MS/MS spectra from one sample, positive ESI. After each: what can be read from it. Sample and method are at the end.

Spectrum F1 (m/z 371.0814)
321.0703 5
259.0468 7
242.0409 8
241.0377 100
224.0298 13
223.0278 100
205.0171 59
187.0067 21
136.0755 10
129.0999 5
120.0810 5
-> Reads as metal adduct ion. Estimated probability 0.79. Retention time: 2.8 min.

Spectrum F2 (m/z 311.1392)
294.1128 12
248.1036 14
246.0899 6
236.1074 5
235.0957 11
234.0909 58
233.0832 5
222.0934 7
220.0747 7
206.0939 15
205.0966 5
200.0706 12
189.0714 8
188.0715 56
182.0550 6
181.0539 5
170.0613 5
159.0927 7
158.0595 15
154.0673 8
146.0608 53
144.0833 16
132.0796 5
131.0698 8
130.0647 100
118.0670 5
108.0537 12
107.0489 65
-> [M+H]+ of C18H18N2O3; a weak lead is O=C(O)C(Cc1c[nH]c2ccccc12)NCc1ccc(O)cc1 or something close to it. Estimated probability 0.51. Retention time: 2.9 min.
Chance of each structure for C18H18N2O3 [M+H]+: 0.28 O=C(O)C(Cc1c[nH]c2ccccc12)NCc1ccc(O)cc1 | 0.04 O=C(O)C(Cc1c[nH]c2ccccc12)NCc1ccccc1O | 0.68 none of these
Peak assignments: 294.1128: C18H16NO3+ | 246.0899: C17H12NO+ | 236.1074: C16H14NO+ | 234.0909: C16H12NO+ | 220.0747: C15H10NO+ | 206.0939: C12H14O3+• | 205.0966: C11H13N2O2+ | 200.0706: C12H10NO2+ | 188.0715: C11H10NO2+ | 158.0595: C10H8NO+ | 146.0608: C9H8NO+ | 130.0647: C9H8N+ | 107.0489: C7H7O+

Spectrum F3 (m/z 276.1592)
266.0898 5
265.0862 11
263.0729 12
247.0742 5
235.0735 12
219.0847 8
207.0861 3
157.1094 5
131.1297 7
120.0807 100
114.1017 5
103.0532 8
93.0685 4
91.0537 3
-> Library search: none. Formula candidates: C16H22NO3+ (score 0.47, explains 39%). Low-mass fragments fit 131.1297 C5H15N4+, 120.0807 C8H10N+. Possible markers: 120.0807 (phenylalanine immonium). Retention time: 3.0 min.

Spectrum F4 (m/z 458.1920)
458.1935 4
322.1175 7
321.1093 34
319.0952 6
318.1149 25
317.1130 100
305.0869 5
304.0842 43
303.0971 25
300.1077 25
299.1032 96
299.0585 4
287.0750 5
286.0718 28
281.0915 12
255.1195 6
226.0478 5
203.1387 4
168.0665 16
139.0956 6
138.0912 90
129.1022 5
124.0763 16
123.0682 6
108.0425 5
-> Ion formula probably C23H28N3O7+. Estimated probability 0.82. Retention time: 3.2 min.
Peak assignments: 458.1935: C23H28N3O7+ precursor | 322.1175: C18H16N3O3+ | 321.1093: C15H17N2O6+ | 319.0952: C20H15O4+ | 317.1130: C16H17N2O5+ | 303.0971: C15H15N2O5+ | 299.1032: C16H15N2O4+ | 286.0718: C15H12NO5+ | 281.0915: C16H13N2O3+ | 255.1195: C8H19N2O7+ | 203.1387: C9H19N2O3+ | 168.0665: C8H10NO3+ | 138.0912: C8H12NO+ | 129.1022: C6H13N2O+ | 124.0763: C7H10NO+

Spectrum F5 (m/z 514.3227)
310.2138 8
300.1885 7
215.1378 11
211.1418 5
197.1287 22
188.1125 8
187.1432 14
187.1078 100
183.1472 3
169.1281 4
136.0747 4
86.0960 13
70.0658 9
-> Ion formula probably C24H44N5O7+. Estimated probability 0.67. Retention time: 3.2 min.
Peak assignments: 300.1885: C9H26N5O6+ | 197.1287: C10H17N2O2+ | 187.1432: C9H19N2O2+ | 187.1078: C8H15N2O3+ | 86.0960: C5H12N+ | 70.0658: C4H8N+

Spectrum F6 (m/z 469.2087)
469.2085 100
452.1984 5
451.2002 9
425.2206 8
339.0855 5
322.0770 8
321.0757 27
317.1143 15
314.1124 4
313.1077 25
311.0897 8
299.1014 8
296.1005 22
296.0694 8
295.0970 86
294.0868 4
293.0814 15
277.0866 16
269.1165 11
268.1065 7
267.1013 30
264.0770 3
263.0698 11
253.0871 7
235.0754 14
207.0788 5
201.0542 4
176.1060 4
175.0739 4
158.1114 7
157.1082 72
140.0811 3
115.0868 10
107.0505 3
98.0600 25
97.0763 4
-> Ion C24H29N4O6+, likely [M+H]+ of C24H28N4O6; structure open. Estimated probability 0.84. Retention time: 3.4 min.
Peak assignments: 469.2085: C24H29N4O6+ precursor | 425.2206: C23H29N4O4+ | 339.0855: C19H15O6+ | 321.0757: C19H13O5+ | 317.1143: C16H17N2O5+ | 313.1077: C18H17O5+ | 299.1014: C16H15N2O4+ | 295.0970: C18H15O4+ | 293.0814: C18H13O4+ | 277.0866: C18H13O3+ | 269.1165: C17H17O3+ | 267.1013: C17H15O3+ | 263.0698: C17H11O3+ | 253.0871: C16H13O3+ | 235.0754: C16H11O2+ | 201.0542: C12H9O3+ | 176.1060: C11H14NO+ | 157.1082: C6H13N4O+ | 115.0868: C5H11N2O+ | 98.0600: C5H8NO+ | 97.0763: C5H9N2+

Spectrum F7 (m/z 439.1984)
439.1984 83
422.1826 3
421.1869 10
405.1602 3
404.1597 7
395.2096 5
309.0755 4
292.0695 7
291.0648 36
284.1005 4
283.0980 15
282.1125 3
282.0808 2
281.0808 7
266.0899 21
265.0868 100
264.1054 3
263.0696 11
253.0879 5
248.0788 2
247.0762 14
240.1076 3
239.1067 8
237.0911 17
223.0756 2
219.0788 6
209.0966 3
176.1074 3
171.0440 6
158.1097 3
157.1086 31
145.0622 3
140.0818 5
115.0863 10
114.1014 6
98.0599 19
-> [M+H]+ of C23H26N4O5; a weak lead is NC(N)=NCCCCNC(=O)C1c2cc(C=CC(=O)O)ccc2OC1c1ccc(O)cc1 or something close to it. Estimated probability 0.51. Retention time: 3.5 min.
Chance of each structure for C23H26N4O5 [M+H]+: 0.38 NC(N)=NCCCCNC(=O)C1c2cc(C=CC(=O)O)ccc2OC1c1ccc(O)cc1 | 0.07 NC(N)=NCCCCNC(=O)C=Cc1ccc2c(c1)C(C(=O)O)C(c1ccc(O)cc1)O2 | 0.03 N=C(N)NCCCCNC(=O)C1C(=Cc2ccc(O)cc2)C(=O)OC1c1ccc(O)cc1 (in silico) | 0.52 none of these
Peak assignments: 439.1984: C23H27N4O5+ precursor | 421.1869: C23H25N4O4+ | 404.1597: C23H22N3O4+ | 395.2096: C22H27N4O3+ | 291.0648: C18H11O4+ | 283.0980: C17H15O4+ | 281.0808: C17H13O4+ | 265.0868: C17H13O3+ | 263.0696: C17H11O3+ | 247.0762: C17H11O2+ | 239.1067: C16H15O2+ | 237.0911: C16H13O2+ | 171.0440: C11H7O2+ | 157.1086: C6H13N4O+ | 140.0818: C6H10N3O+ | 115.0863: C5H11N2O+ | 98.0599: C5H8NO+

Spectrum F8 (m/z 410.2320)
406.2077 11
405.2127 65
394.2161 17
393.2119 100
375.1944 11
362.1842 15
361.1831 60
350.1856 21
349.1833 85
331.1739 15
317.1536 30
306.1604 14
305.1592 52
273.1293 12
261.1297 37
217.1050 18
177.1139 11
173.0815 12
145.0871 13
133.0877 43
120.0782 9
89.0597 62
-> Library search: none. No formula scored well. Losses from the precursor: H2O + NH3 to 375.1944. Low-mass fragments fit 89.0597 C4H9O2+. Possible markers: 89.0597 (polyethylene glycol unit). Retention time: 3.5 min.

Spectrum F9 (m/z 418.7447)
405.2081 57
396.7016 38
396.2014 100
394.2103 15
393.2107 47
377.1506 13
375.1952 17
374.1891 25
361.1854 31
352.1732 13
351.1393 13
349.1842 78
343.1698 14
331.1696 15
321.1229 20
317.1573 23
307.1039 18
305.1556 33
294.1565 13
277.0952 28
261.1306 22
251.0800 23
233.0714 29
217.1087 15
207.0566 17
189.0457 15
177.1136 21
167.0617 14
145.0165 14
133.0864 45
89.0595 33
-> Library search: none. No formula scored well. Low-mass fragments fit 133.0864 C6H13O3+, 89.0595 C4H9O2+. Possible markers: 133.0864 (polyethylene glycol unit), 89.0595 (polyethylene glycol unit). Retention time: 3.5 min.

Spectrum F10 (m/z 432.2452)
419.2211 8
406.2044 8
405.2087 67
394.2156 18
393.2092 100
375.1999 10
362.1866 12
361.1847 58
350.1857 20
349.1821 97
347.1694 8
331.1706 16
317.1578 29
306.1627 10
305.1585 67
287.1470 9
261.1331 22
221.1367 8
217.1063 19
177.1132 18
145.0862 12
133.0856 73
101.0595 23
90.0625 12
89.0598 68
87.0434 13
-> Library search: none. No formula scored well. Low-mass fragments fit 145.0862 C7H13O3+, 89.0598 C4H9O2+, 87.0434 C4H7O2+. Possible markers: 89.0598 (polyethylene glycol unit). Retention time: 3.6 min.

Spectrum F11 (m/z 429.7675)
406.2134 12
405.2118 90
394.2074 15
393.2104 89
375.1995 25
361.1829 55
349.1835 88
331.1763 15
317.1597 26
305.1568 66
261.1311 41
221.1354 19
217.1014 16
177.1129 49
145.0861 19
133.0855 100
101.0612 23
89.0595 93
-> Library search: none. No formula scored well. Low-mass fragments fit 145.0861 C7H13O3+, 89.0595 C4H9O2+. Possible markers: 89.0595 (polyethylene glycol unit). Retention time: 3.6 min.

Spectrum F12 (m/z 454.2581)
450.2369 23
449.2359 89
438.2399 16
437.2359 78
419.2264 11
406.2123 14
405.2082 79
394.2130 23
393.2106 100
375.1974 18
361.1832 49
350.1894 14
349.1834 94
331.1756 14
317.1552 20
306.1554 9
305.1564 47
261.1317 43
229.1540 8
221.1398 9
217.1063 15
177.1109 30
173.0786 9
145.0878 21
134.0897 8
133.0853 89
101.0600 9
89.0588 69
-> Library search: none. No formula scored well. Low-mass fragments fit 101.0600 C5H9O2+, 89.0588 C4H9O2+. Possible markers: 89.0588 (polyethylene glycol unit). Retention time: 3.6 min.

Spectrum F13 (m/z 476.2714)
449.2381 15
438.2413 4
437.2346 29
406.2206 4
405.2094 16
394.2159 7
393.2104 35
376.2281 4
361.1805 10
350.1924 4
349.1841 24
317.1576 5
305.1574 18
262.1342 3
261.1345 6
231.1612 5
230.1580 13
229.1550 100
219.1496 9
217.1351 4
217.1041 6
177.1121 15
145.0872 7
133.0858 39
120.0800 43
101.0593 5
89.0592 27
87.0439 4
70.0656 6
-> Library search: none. No formula scored well. Low-mass fragments fit 120.0800 C8H10N+, 89.0592 C4H9O2+, 70.0656 C4H8N+. Possible markers: 120.0800 (phenylalanine immonium), 89.0592 (polyethylene glycol unit). Retention time: 3.7 min.

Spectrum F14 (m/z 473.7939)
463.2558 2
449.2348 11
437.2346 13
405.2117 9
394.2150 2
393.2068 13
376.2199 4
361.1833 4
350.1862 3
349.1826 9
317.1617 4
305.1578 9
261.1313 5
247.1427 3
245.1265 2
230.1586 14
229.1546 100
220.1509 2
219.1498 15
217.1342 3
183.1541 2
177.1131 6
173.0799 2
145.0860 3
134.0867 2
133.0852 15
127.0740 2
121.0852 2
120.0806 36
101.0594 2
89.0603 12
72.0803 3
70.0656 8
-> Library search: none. No formula scored well. Low-mass fragments fit 120.0806 C8H10N+, 89.0603 C4H9O2+, 70.0656 C4H8N+. Possible markers: 120.0806 (phenylalanine immonium). Retention time: 3.7 min.

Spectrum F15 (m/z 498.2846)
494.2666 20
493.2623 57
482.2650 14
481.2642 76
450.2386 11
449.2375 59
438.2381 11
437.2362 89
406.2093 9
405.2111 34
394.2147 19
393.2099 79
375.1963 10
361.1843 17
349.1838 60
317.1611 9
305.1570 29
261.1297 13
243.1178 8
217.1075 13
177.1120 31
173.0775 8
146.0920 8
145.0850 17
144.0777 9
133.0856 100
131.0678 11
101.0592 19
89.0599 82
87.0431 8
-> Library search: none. No formula scored well. Low-mass fragments fit 146.0920 C5H12N3O2+, 89.0599 C4H9O2+, 87.0431 C4H7O2+. Possible markers: 89.0599 (polyethylene glycol unit). Retention time: 3.7 min.

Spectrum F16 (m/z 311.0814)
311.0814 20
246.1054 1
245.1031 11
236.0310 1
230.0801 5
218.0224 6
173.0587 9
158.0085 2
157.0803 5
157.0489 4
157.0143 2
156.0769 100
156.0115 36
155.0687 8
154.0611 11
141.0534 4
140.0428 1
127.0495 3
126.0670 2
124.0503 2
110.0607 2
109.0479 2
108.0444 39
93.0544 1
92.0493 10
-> Likely Sulfadimethoxine, COc1cc(NS(=O)(=O)c2ccc(N)cc2)nc(OC)n1 (C12H14N4O4S, [M+H]+). Likely class: Benzene and substituted derivatives. Estimated probability 0.79. Retention time: 3.8 min.
Chance of each structure for C12H14N4O4S [M+H]+: 0.79 Sulfadimethoxine, COc1cc(NS(=O)(=O)c2ccc(N)cc2)nc(OC)n1 | 0.09 sulphamoprine, COc1cc(OC)nc(NS(=O)(=O)c2ccc(N)cc2)n1 | 0.05 Sulfadoxine, COc1ncnc(NS(=O)(=O)c2ccc(N)cc2)c1OC | 0.07 none of these
Peak assignments: 311.0814: C12H15N4O4S+ precursor | 245.1031: C12H13N4O2+ | 218.0224: C6H8N3O4S+ from *S(=O)(=O)Nc1cc(OC)nc(OC)n1 | 157.0489: C7H9O4+ | 156.0769: C6H10N3O2+ from *Nc1cc(OC)nc(OC)n1 | 156.0115: C6H6NO2S+ from *S(=O)(=O)c1ccc(N)cc1 | 154.0611: C6H8N3O2+ from *Nc1cc(OC)nc(OC)n1 | 108.0444: C6H6NO+ | 92.0493: C6H6N+ from *c1ccc(N)cc1

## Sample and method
Species: Homo sapiens
Mass spectrometer: impact
Study design: Fecal samples from patients with Crohn's disease or ulcerative colitis who underwent surgery (ileocolonic resection or colectomy) were profiled by untargeted LC-MS/MS. The design allows comparison of the two inflammatory bowel disease groups.
Sample metadata: clinical group: Crohn's disease; material: feces; treatment: surgery (ileocolonic resection or colectomy)
Study: SEED Grants - IBD Fecal
